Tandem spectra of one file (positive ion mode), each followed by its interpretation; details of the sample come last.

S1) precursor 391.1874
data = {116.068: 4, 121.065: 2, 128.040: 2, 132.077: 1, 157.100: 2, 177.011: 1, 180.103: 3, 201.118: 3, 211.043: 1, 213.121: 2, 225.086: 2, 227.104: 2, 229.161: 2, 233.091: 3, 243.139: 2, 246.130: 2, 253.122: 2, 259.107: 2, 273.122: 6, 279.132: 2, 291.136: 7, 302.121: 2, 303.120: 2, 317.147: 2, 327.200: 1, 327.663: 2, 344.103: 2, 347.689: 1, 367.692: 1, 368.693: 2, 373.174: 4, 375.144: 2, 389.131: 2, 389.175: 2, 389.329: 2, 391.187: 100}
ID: Mass differences fit H2O to 373.174. By mass alone: 157.100 C12H13+, 121.065 C8H9O+. RT = 147 s

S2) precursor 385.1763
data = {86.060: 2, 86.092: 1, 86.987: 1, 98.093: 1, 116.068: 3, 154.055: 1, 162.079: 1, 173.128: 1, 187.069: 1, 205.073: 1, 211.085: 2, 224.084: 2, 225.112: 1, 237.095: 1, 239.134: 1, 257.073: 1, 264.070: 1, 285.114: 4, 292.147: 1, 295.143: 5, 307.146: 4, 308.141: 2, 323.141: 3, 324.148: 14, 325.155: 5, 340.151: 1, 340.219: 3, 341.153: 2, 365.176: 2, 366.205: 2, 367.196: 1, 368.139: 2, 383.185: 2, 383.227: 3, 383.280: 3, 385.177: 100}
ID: Mass differences fit C2H4O2 to 325.155. By mass alone: 86.060 C4H8NO+. RT = 137 s

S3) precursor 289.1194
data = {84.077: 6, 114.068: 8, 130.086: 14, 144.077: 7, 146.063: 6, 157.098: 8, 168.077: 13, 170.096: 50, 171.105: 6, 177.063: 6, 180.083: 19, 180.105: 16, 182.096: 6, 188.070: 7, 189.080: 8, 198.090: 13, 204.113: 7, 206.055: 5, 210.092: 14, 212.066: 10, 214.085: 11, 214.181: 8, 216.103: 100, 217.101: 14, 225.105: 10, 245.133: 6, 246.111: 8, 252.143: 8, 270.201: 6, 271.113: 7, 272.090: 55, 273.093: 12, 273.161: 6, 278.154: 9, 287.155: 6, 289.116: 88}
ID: Ion C15H17N2O4+, likely [M+H]+ of C15H16N2O4; structure open. RT = 140 s

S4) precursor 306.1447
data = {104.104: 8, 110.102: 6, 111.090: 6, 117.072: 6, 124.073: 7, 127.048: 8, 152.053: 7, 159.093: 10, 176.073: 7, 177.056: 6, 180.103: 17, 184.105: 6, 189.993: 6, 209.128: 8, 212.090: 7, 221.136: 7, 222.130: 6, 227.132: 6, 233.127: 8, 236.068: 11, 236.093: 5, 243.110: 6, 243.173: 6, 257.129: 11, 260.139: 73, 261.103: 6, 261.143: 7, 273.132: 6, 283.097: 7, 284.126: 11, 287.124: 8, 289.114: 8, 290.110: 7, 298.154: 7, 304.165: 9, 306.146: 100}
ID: Mass differences fit CH2O2 to 260.139. Candidate ion formulas, none certain: C15H20N3O4+ 0.19. RT = 143 s

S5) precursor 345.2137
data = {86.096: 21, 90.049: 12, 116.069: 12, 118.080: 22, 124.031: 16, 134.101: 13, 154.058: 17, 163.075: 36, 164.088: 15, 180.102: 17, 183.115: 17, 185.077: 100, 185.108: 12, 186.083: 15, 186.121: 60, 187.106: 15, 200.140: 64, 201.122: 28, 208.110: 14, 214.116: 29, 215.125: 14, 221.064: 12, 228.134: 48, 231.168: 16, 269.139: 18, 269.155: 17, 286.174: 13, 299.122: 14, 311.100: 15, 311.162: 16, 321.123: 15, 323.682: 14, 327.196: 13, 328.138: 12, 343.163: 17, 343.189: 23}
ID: Tentative composition C15H29N4O5+. This spectrum alone may not be enough to confirm it. RT = 137 s

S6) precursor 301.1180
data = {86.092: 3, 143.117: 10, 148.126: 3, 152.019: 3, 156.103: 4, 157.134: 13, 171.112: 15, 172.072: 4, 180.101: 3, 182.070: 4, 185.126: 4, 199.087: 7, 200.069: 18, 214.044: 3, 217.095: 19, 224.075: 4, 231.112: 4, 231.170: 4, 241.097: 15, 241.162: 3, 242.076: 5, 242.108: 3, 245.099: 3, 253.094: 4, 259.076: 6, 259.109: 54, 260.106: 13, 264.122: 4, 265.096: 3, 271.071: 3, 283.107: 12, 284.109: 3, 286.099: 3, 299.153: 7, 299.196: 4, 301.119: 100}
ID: Tentative composition C16H17N2O4+. This scan alone may not settle the call. RT = 138 s

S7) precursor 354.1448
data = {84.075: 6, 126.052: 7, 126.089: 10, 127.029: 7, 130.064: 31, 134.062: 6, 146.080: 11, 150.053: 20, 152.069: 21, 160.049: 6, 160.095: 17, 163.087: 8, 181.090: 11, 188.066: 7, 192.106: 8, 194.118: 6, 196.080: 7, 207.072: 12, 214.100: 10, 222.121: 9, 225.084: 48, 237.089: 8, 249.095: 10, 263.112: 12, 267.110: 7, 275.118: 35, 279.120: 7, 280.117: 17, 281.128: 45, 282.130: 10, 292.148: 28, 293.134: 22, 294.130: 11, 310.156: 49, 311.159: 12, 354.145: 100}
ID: Mass differences fit CO2 to 310.156. By mass alone: 146.080 C6H12NO3+. RT = 146 s

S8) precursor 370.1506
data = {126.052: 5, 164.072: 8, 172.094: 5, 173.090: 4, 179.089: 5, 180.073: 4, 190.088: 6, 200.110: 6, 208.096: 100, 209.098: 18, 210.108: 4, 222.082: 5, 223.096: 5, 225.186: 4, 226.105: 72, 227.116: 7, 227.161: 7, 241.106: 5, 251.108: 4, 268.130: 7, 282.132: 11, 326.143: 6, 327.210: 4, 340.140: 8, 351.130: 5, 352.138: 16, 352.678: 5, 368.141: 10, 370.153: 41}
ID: Mass differences fit H2O to 352.138, C6H10O5 to 208.096. RT = 124 s

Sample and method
Species: Homo sapiens
Mass spectrometer: maXis
Material: feces
Clinical group: healthy
Study: DrugMetabolism
MassIVE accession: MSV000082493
